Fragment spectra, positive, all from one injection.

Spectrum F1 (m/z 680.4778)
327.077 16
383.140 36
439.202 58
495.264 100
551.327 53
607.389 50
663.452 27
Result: Likely Tris(2,4-di-tert-butylphenyl)phosphate, CC(C)(C)c1ccc(OP(=O)(Oc2ccc(C(C)(C)C)cc2C(C)(C)C)Oc2ccc(C(C)(C)C)cc2C(C)(C)C)c(C(C)(C)C)c1 (C42H63O4P, [M+NH4]+). Likely class: Organic phosphoric acids and derivatives. It comes off at 644 s.
Candidates for C42H63O4P [M+NH4]+, with the chance of each: 0.74 Tris(2,4-di-tert-butylphenyl)phosphate, CC(C)(C)c1ccc(OP(=O)(Oc2ccc(C(C)(C)C)cc2C(C)(C)C)Oc2ccc(C(C)(C)C)cc2C(C)(C)C)c(C(C)(C)C)c1; 0.26 not listed
Fragment ions: 663.452 C42H64O4P+ (NH3 lost); 607.389 C38H56O4P+ (C4H11N lost); 551.327 C34H48O4P+; 495.264 C30H40O4P+; 439.202 C26H32O4P+; 383.140 C22H24O4P+; 327.077 C18H16O4P+

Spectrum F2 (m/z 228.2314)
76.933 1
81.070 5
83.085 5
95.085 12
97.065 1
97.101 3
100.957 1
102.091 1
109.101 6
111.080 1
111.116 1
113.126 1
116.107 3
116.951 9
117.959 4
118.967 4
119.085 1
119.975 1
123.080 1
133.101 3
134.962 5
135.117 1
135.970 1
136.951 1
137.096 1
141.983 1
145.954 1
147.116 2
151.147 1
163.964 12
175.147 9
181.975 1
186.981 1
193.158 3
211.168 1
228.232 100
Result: Best ion formula, uncertain: C14H30NO+. It comes off at 645 s.

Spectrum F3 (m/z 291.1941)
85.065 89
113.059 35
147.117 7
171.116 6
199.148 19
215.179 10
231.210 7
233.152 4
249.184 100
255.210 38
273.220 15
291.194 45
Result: Best ion formula, uncertain: C18H27O3+. It comes off at 645 s.
Fragment ions: 291.194 C18H27O3+ (precursor); 249.184 C16H25O2+ (C2H2O lost); 233.152 C15H21O2+ (C3H6O lost); 215.179 C16H23+ (C2H4O3 lost); 199.148 C15H19+ (C3H8O3 lost); 171.116 C13H15+; 147.117 C11H15+; 113.059 C6H9O2+; 85.065 C5H9O+

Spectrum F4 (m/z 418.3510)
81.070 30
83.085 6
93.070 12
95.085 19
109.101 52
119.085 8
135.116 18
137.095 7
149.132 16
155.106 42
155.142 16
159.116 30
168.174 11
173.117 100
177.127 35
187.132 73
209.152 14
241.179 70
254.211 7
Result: Best ion formula, uncertain: C23H48NO5+. It comes off at 649 s.
Fragment ions: 209.152 C13H21O2+; 187.132 C10H19O3+; 177.127 C12H17O+; 173.117 C9H17O3+; 168.174 C11H22N+; 159.116 C12H15+; 155.142 C10H19O+; 155.106 C9H15O2+; 149.132 C11H17+; 137.095 C9H13O+; 135.116 C10H15+; 119.085 C9H11+; 109.101 C8H13+; 95.085 C7H11+; 93.070 C7H9+; 83.085 C6H11+; 81.070 C6H9+

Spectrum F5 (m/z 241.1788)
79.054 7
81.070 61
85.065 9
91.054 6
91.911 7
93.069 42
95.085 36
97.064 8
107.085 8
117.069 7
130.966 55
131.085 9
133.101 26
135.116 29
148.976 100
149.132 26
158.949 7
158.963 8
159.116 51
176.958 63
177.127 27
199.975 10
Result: Best ion formula, uncertain: C14H25O3+. It comes off at 649 s.
Candidates for C14H24O3 [M+H]+, with the chance of each: 0.14 ethyl 4-pentyl-1-oxaspiro[2.4]heptane-2-carboxylate, CCCCCC1CCCC12OC2C(=O)OCC; 0.03 CCOC(=O)CC1(O)C2(C)CCCC1(C)CC2; 0.03 CCOC1CC2CC(C3CCCCC3)OC2O1; 0.80 not listed
Fragment ions: 177.127 C12H17O+ (C2H8O2 lost); 159.116 C12H15+ (C2H10O3 lost); 149.132 C11H17+ (C3H8O3 lost); 135.116 C10H15+; 131.085 C10H11+; 117.069 C9H9+; 107.085 C8H11+; 97.064 C6H9O+; 95.085 C7H11+; 93.069 C7H9+; 91.054 C7H7+; 85.065 C5H9O+; 81.070 C6H9+; 79.054 C6H7+

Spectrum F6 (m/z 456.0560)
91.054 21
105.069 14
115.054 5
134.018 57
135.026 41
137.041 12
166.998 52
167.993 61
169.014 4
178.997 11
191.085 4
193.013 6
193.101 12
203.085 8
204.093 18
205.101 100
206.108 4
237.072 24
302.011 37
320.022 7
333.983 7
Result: Small ions: 115.054 C9H7+, 105.069 C8H9+, 91.054 C7H7+. Commonly read as 91.054 (benzyl or tropylium), though other structures fit. Ranked ion formulas (unconfirmed): C22H18NO6S2+ (score 0.18, explains 100%). It comes off at 649 s.

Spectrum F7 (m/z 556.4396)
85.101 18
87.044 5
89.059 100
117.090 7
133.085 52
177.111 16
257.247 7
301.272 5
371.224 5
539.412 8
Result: Tentatively Octaethylene glycol monododecyl ether, CCCCCCCCCCCCOCCOCCOCCOCCOCCOCCOCCOCCO or a related isomer (C28H58O9, [M+NH4]+). Likely class: Organooxygen compounds. It comes off at 650 s.
Candidates for C28H58O9 [M+NH4]+, with the chance of each: 0.58 Octaethylene glycol monododecyl ether, CCCCCCCCCCCCOCCOCCOCCOCCOCCOCCOCCOCCO; 0.42 not listed
Fragment ions: 539.412 C28H59O9+ (NH3 lost); 301.272 C18H37O3+; 257.247 C16H33O2+; 177.111 C8H17O4+; 133.085 C6H13O3+; 117.090 C6H13O2+; 89.059 C4H9O2+; 87.044 C4H7O2+; 85.101 C6H13+

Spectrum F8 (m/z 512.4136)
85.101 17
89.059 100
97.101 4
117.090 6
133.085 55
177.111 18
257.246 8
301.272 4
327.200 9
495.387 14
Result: Likely Dodecylheptaglycol, CCCCCCCCCCCCOCCOCCOCCOCCOCCOCCOCCO or a close isomer (C26H54O8, [M+NH4]+). Likely class: Organooxygen compounds. It comes off at 651 s.
Candidates for C26H54O8 [M+NH4]+, with the chance of each: 0.70 Dodecylheptaglycol, CCCCCCCCCCCCOCCOCCOCCOCCOCCOCCOCCO; 0.30 not listed
Fragment ions: 495.387 C26H55O8+ (NH3 lost); 327.200 C14H31O8+; 257.246 C16H33O2+; 177.111 C8H17O4+; 133.085 C6H13O3+; 117.090 C6H13O2+; 97.101 C7H13+; 89.059 C4H9O2+; 85.101 C6H13+

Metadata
Source given for the study: environmental samples
Mass spectrometer: Q Exactive
Preparation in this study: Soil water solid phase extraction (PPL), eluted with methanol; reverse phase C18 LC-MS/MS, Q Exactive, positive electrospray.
Extract: solid phase extraction (PPL), methanol
Setting: Amazon rain-forest soil
Material: soil dissolved organic matter
Method: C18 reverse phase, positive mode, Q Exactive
Project: Soil DOM
Repository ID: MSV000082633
